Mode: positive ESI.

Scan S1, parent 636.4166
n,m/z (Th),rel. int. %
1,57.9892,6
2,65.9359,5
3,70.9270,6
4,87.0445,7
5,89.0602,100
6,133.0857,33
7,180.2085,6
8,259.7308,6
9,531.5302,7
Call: Small ions: 89.0602 C4H9O2+, 87.0445 C4H7O2+. No formula scored well. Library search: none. Retention time: 2.1 min.

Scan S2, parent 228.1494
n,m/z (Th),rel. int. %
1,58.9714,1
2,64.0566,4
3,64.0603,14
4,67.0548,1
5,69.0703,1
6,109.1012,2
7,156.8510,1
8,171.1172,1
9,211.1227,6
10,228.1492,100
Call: Small ions: 171.1172 C13H15+, 109.1012 C8H13+, 69.0703 C5H9+, 67.0548 C5H7+. No formula scored well. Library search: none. Retention time: 2.8 min.

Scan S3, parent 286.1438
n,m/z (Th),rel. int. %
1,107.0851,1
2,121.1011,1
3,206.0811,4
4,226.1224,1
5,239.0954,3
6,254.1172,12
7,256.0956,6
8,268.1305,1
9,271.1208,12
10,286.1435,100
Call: Small ions: 107.0851 C8H11+. No formula scored well. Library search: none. Retention time: 3.9 min.

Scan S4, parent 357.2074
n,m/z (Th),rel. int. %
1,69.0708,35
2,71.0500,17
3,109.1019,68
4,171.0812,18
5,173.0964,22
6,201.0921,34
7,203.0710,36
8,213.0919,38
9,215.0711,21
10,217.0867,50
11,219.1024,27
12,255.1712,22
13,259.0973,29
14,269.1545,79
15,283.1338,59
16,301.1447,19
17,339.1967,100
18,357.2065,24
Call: Small ions: 109.1019 C8H13+. No formula scored well. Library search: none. Retention time: 5.0 min.

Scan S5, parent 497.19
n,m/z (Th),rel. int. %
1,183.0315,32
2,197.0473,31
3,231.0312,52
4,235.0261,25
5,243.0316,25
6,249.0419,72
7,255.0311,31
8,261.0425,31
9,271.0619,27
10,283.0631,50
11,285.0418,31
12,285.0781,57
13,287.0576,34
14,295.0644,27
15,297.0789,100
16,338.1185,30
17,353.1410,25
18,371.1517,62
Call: No formula scored well. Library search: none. Retention time: 5.8 min.

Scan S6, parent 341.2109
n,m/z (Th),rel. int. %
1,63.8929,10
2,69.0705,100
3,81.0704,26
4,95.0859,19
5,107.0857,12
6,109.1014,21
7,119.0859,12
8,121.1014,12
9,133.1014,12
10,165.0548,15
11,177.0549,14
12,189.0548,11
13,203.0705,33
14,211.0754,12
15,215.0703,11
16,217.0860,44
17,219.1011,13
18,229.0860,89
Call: Small ions: 119.0859 C9H11+, 109.1014 C8H13+, 107.0857 C8H11+, 95.0859 C7H11+, 81.0704 C6H9+, 69.0705 C5H9+. No formula scored well. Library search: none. Retention time: 7.0 min.

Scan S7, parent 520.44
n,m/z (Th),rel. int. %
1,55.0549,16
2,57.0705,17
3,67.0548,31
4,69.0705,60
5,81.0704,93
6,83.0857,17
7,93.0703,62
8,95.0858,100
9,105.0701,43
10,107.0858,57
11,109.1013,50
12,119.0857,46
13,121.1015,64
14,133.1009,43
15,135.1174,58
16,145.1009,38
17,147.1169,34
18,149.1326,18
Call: Small ions: 149.1326 C11H17+, 145.1009 C11H13+, 119.0857 C9H11+, 109.1013 C8H13+, 107.0858 C8H11+, 105.0701 C8H9+, 95.0858 C7H11+, 93.0703 C7H9+, 83.0857 C6H11+, 81.0704 C6H9+, 69.0705 C5H9+, 67.0548 C5H7+, 57.0705 C4H9+, 55.0549 C4H7+. No formula scored well. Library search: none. Retention time: 7.6 min.

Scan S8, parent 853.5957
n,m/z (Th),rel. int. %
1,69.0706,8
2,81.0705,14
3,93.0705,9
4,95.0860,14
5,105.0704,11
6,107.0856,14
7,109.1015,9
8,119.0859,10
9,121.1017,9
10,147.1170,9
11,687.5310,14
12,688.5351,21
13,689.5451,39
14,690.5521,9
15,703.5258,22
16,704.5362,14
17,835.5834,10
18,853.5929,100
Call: Small ions: 119.0859 C9H11+, 109.1015 C8H13+, 107.0856 C8H11+, 105.0704 C8H9+, 95.0860 C7H11+, 93.0705 C7H9+, 81.0705 C6H9+, 69.0706 C5H9+. No formula scored well. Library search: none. Retention time: 8.2 min.

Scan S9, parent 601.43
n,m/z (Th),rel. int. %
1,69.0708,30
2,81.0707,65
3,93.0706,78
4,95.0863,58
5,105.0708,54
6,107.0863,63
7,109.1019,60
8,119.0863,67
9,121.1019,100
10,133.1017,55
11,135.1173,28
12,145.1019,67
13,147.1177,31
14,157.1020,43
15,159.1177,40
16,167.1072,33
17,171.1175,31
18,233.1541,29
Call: Small ions: 171.1175 C13H15+, 167.1072 C10H15O2+, 159.1177 C12H15+, 157.1020 C12H13+, 145.1019 C11H13+, 119.0863 C9H11+, 109.1019 C8H13+, 107.0863 C8H11+, 95.0863 C7H11+, 93.0706 C7H9+. No formula scored well. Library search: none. Retention time: 8.4 min.

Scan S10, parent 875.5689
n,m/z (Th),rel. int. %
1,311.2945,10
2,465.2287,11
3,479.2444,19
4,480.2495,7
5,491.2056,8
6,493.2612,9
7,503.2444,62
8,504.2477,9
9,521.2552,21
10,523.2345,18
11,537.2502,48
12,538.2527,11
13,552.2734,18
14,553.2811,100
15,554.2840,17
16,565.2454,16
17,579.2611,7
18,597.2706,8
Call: No formula scored well. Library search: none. Retention time: 8.7 min.

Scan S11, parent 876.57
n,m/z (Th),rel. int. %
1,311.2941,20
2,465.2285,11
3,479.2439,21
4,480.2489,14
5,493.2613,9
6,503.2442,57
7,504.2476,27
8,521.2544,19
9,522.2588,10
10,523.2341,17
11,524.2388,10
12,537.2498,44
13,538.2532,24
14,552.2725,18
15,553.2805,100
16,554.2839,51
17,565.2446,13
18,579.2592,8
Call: No formula scored well. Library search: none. Retention time: 8.7 min.

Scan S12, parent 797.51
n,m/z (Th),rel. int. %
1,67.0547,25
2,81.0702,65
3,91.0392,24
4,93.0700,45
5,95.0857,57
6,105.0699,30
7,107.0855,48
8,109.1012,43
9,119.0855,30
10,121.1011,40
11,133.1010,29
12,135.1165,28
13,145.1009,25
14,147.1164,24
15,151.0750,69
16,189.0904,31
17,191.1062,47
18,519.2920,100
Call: Small ions: 145.1009 C11H13+, 119.0855 C9H11+, 109.1012 C8H13+, 107.0855 C8H11+, 105.0699 C8H9+, 95.0857 C7H11+, 93.0700 C7H9+, 91.0392 C3H7O3+, 81.0702 C6H9+, 67.0547 C5H7+. No formula scored well. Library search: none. Retention time: 8.7 min.

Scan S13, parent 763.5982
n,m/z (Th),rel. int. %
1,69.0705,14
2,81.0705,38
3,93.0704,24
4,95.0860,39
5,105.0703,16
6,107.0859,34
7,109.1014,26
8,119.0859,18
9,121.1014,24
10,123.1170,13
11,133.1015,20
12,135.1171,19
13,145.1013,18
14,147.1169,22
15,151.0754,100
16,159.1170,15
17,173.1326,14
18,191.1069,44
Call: Small ions: 173.1326 C13H17+, 159.1170 C12H15+, 145.1013 C11H13+, 123.1170 C9H15+, 119.0859 C9H11+, 109.1014 C8H13+, 107.0859 C8H11+, 105.0703 C8H9+, 95.0860 C7H11+, 93.0704 C7H9+, 81.0705 C6H9+, 69.0705 C5H9+. No formula scored well. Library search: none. Retention time: 8.8 min.

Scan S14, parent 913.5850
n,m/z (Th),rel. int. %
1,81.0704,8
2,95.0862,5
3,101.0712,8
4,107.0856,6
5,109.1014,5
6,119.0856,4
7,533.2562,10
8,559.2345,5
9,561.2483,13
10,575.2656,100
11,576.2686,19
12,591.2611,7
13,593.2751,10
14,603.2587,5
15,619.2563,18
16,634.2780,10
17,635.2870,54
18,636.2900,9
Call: Small ions: 107.0856 C8H11+, 101.0712 C4H9N2O+, 95.0862 C7H11+, 81.0704 C6H9+. No formula scored well. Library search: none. Retention time: 8.9 min.

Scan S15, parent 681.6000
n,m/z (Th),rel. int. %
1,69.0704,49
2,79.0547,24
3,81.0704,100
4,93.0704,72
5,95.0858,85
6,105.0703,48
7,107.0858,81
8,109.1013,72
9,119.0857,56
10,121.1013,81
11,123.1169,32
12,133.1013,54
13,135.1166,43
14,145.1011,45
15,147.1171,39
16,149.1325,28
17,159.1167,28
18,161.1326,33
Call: Best ion formula, uncertain: C45H78NO3+. What was isolated is the M+1 isotope of that ion. Retention time: 9.0 min.

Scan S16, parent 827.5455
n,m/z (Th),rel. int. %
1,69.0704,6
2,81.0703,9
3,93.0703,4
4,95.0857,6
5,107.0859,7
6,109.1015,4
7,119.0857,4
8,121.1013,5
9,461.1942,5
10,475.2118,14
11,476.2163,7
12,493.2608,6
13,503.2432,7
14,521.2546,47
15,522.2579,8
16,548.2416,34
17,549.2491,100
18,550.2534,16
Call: Small ions: 107.0859 C8H11+, 95.0857 C7H11+, 81.0703 C6H9+, 69.0704 C5H9+. No formula scored well. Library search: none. Retention time: 9.1 min.

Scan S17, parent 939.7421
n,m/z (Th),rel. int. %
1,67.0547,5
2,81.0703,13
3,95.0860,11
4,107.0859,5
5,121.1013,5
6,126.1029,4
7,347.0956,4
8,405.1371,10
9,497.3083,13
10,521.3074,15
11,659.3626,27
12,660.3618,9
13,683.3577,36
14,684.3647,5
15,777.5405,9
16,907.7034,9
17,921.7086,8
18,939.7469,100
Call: Small ions: 126.1029 C6H12N3+, 107.0859 C8H11+, 95.0860 C7H11+, 81.0703 C6H9+, 67.0547 C5H7+. No formula scored well. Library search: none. Retention time: 9.7 min.

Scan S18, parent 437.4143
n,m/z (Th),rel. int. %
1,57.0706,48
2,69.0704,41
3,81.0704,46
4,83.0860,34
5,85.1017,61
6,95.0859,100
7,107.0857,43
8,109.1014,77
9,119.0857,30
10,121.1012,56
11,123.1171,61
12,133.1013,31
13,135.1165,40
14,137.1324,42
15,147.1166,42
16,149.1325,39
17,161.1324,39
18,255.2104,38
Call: Small ions: 161.1324 C12H17+, 149.1325 C11H17+, 137.1324 C10H17+, 123.1171 C9H15+, 119.0857 C9H11+, 109.1014 C8H13+, 107.0857 C8H11+, 95.0859 C7H11+, 85.1017 C6H13+, 83.0860 C6H11+, 81.0704 C6H9+, 69.0704 C5H9+, 57.0706 C4H9+. No formula scored well. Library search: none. Retention time: 10.1 min.

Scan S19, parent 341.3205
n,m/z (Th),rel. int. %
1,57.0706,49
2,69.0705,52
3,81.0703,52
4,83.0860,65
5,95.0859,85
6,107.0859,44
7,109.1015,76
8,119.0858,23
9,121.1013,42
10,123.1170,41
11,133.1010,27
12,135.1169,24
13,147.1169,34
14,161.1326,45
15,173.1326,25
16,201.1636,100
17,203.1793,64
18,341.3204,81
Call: Small ions: 173.1326 C13H17+, 161.1326 C12H17+, 123.1170 C9H15+, 119.0858 C9H11+, 109.1015 C8H13+, 107.0859 C8H11+, 95.0859 C7H11+, 83.0860 C6H11+, 81.0703 C6H9+, 69.0705 C5H9+, 57.0706 C4H9+. No formula scored well. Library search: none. Retention time: 10.3 min.

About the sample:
Source: Euphorbiaceae
MS platform: Q-Exactive Plus
Preparation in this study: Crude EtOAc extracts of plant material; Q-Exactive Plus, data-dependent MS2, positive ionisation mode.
Method: Q-Exactive Plus, ddMS2, positive mode
Setting: New Caledonia
Material: plant crude extract
Extract: ethyl acetate
Data set: New Caledonian Euphorbiaceae part1
Repository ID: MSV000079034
